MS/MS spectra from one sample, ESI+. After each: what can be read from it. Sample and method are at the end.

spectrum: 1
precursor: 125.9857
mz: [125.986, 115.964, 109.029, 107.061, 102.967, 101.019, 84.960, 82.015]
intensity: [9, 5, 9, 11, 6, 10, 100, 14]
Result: Reads as calcium adduct ion (CaC3H4NO2+). A better scan would help confirm this. Eluted at 3.4 min.

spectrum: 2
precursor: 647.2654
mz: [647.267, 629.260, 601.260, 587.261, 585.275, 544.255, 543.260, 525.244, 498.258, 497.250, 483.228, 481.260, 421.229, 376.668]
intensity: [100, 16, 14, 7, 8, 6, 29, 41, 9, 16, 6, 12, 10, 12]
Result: Tentative composition C31H44NaO13+. A better scan would help confirm this. Eluted at 3.6 min.
Annotated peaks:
  647.267: C31H44NaO13+ (precursor)
  629.260: C31H42NaO12+ (loss of H2O)
  601.260: C30H42NaO11+ (loss of CH2O2)

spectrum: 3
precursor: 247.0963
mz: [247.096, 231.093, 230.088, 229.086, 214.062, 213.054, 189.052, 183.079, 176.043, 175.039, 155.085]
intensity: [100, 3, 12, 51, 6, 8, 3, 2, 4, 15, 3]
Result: [M+H]+ of C14H14O4; best candidate, uncertain: Marmesin, CC(C)(O)C1Cc2cc3ccc(=O)oc3cc2O1. Eluted at 3.2 min.
Structure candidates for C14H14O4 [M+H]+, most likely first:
  Marmesin, CC(C)(O)C1Cc2cc3ccc(=O)oc3cc2O1: 0.64
  Aegelinol, CC1(C)Oc2cc3oc(=O)ccc3cc2CC1O: 0.09
  CC(C)(O)C1COc2cc3oc(=O)ccc3cc21: 0.03
  not listed: 0.24
Annotated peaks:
  247.096: C14H15O4+ (precursor)
  229.086: C14H13O3+ (loss of H2O)
  213.054: C13H9O3+ (loss of CH6O)
  183.079: C13H11O+ (loss of CH2O2 + H2O)
  175.039: C10H7O3+ (loss of C4H8O)
  155.085: C12H11+ (loss of C2H4O4)

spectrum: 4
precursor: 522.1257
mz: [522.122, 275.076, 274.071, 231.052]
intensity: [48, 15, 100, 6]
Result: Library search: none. Formula candidates: C23H24NO13+ (82% of fragment height). Eluted at 3.7 min.

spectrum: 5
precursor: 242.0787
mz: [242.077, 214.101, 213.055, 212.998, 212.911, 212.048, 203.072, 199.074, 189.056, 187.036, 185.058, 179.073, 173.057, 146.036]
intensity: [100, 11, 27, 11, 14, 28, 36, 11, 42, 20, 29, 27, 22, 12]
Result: Tentative composition C12H13NNaO3+. A better scan would help confirm this. Eluted at 3.9 min.

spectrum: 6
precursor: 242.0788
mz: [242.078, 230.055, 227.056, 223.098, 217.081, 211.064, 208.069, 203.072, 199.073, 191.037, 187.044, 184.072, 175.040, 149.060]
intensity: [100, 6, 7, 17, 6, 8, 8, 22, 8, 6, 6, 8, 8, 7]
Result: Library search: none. No formula scored well. Losses from the precursor: HNCO to 199.073. Eluted at 3.8 min.

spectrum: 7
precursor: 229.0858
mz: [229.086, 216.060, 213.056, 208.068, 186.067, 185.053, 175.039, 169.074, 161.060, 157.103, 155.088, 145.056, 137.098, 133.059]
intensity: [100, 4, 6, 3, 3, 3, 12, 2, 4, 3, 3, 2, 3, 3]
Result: The ion is C14H13O3+. Eluted at 3.6 min.

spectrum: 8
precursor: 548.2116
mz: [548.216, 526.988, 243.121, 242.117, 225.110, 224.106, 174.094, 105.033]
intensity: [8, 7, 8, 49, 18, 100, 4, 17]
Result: Tentative composition C27H34NO11+. A better scan would help confirm this. Eluted at 3.1 min.
Annotated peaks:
  548.216: C27H34NO11+ (precursor)
  242.117: C15H16NO2+
  224.106: C15H14NO+
  105.033: C7H5O+

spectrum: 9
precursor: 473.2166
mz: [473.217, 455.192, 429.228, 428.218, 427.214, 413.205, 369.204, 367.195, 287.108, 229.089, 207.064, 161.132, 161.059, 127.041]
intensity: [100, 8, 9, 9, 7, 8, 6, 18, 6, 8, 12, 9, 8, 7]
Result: Tentative composition C26H33O8+. A better scan would help confirm this. Eluted at 3.1 min.

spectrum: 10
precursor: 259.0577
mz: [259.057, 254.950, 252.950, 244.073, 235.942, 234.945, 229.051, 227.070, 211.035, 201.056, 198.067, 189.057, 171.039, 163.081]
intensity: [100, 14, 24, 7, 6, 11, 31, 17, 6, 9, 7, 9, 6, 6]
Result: The ion is C12H12NaO5+. Another ion of the same compound would help confirm this. Eluted at 3.3 min.

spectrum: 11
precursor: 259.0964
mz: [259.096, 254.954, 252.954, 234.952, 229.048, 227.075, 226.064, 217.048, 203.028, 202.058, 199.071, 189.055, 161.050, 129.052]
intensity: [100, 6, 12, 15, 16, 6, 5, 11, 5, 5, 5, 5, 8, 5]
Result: Likely formula C15H14O4 ([M+H]+, ion C15H15O4+). Eluted at 3.2 min.

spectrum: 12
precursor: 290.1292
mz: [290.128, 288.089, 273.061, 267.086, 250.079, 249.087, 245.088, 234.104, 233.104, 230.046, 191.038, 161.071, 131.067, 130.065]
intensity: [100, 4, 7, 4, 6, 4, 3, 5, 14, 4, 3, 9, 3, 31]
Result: Tentative composition C18H16N3O+. Eluted at 3.8 min.

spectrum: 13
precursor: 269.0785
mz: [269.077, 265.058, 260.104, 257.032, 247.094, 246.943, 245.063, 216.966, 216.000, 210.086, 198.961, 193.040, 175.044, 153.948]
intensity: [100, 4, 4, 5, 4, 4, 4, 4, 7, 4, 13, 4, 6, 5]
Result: The ion is C14H14NaO4+. Another ion of the same compound would help confirm this. Eluted at 3.2 min.

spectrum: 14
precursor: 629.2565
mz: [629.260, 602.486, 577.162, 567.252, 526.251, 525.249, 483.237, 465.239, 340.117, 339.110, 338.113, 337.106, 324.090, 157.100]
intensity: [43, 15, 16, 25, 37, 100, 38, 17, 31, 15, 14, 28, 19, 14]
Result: Tentative composition C31H42NaO12+. Eluted at 3.8 min.
Annotated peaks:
  629.260: C31H42NaO12+ (precursor)
  567.252: C30H40NaO9+ (loss of CH2O3)

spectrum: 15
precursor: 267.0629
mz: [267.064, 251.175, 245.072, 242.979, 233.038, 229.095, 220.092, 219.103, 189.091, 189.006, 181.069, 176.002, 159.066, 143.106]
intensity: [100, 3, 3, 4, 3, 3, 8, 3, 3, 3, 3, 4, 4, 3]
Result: The ion is C14H12NaO4+. Another ion of the same compound would help confirm this. Eluted at 3.8 min.

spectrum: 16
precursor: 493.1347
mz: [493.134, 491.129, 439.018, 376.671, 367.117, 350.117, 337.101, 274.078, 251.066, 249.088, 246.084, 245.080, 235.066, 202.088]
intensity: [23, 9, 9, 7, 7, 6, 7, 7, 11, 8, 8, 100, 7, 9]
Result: Tentative composition C23H25O12+. A better scan would help confirm this. Eluted at 3.7 min.
Annotated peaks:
  367.117: C21H19O6+
  245.080: C14H13O4+

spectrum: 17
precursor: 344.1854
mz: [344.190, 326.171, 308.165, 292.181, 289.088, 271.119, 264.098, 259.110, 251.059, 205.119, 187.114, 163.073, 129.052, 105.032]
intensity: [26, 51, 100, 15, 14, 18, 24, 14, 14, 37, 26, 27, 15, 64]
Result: Tentative composition C20H26NO4+. Some main peaks are unassigned, so the spectrum may be mixed. Eluted at 3.7 min.

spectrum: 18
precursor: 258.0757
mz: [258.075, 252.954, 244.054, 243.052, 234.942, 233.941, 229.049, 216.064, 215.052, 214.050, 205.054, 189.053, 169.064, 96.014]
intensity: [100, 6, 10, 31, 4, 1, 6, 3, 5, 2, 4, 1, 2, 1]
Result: Tentative composition C14H12NO4+. Eluted at 3.7 min.
Annotated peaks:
  258.075: C14H12NO4+ (precursor)
  229.049: C13H9O4+ (loss of CH3N)
  216.064: C12H10NO3+ (loss of C2H2O)
  214.050: C12H8NO3+ (loss of C2H4O)
  189.053: C11H9O3+ (loss of C3H3NO)
  169.064: C12H9O+ (loss of C2H3NO3)

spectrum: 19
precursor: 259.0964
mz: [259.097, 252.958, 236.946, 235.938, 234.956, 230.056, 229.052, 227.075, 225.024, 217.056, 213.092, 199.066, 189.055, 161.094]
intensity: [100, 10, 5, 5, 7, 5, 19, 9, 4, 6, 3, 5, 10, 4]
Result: The ion is C15H15O4+. Eluted at 3.2 min.

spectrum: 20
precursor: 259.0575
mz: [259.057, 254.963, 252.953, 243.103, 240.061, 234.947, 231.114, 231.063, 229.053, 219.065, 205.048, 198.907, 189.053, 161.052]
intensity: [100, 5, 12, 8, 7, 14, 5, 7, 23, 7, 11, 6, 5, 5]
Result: The ion is C12H12NaO5+. Another ion of the same compound would help confirm this. Eluted at 3.3 min.

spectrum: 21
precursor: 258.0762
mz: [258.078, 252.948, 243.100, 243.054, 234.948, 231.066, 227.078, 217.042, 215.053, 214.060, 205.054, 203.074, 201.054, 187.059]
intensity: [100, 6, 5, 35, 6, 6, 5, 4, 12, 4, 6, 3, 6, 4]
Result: Tentative composition C14H12NO4+. Eluted at 3.7 min.
Annotated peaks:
  258.078: C14H12NO4+ (precursor)
  231.066: C13H11O4+ (loss of HCN)
  201.054: C12H9O3+ (loss of C2H3NO)

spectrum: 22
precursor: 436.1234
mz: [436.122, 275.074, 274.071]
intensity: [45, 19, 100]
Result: Likely formula C20H21NO10 ([M+H]+, ion C20H22NO10+). Eluted at 3.5 min.
Annotated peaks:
  436.122: C20H22NO10+ (precursor)
  274.071: C14H12NO5+

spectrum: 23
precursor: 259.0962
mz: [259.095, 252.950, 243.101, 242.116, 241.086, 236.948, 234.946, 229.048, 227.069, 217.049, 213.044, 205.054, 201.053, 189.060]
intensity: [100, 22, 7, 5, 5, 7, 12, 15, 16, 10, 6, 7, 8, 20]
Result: Tentative composition C15H15O4+. Eluted at 3.2 min.

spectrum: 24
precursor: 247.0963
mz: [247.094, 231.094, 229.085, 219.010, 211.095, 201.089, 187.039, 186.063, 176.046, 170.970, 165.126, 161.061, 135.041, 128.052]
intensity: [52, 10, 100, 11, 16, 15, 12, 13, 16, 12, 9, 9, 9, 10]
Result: Likely formula C14H14O4 ([M+H]+, ion C14H15O4+). Eluted at 3.2 min.
Annotated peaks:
  247.094: C14H15O4+ (precursor)
  229.085: C14H13O3+ (loss of H2O)
  187.039: C11H7O3+ (loss of C3H8O)

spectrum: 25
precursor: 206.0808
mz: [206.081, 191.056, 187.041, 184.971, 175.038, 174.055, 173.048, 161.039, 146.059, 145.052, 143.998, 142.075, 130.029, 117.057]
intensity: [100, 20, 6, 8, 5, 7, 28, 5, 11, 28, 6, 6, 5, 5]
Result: Likely formula C11H11NO3 ([M+H]+, ion C11H12NO3+). Eluted at 3.2 min.
Annotated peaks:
  206.081: C11H12NO3+ (precursor)
  175.038: C10H7O3+ (loss of CH5N)
  146.059: C9H8NO+ (loss of C2H4O2)

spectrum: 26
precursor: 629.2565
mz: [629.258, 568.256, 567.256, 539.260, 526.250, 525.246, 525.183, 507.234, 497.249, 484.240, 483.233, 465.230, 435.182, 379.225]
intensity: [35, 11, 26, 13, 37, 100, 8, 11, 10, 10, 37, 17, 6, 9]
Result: Tentative composition C31H42NaO12+. Eluted at 3.8 min.
Annotated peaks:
  629.258: C31H42NaO12+ (precursor)
  567.256: C30H40NaO9+ (loss of CH2O3)

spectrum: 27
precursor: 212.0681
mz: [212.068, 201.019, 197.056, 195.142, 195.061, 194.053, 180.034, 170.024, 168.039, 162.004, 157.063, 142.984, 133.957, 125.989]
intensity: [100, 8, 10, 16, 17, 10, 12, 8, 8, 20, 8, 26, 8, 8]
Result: The ion is C11H11NNaO2+. Another ion of the same compound would help confirm this. Eluted at 3.5 min.

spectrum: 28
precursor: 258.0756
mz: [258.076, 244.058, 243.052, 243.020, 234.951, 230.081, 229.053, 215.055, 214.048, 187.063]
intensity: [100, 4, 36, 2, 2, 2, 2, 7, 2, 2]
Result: Tentative composition C14H12NO4+. A better scan would help confirm this. Eluted at 3.7 min.
Annotated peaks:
  258.076: C14H12NO4+ (precursor)
  230.081: C13H12NO3+ (loss of CO)

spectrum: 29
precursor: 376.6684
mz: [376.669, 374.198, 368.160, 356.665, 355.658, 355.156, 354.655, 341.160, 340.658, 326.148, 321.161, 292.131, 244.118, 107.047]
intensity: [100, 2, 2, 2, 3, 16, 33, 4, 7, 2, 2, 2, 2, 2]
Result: Likely inorganic or metal-containing ion. A better scan would help confirm this. Eluted at 3.6 min.

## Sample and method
Organism or sample type: Citrus sinensis
Acquired on: maXis 4G
Study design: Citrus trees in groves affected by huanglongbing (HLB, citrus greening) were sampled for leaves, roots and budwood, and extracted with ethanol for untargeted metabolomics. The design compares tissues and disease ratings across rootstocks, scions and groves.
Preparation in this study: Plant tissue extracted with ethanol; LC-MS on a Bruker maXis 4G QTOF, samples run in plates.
Strain: Hamlin
Material: Roots
Dataset: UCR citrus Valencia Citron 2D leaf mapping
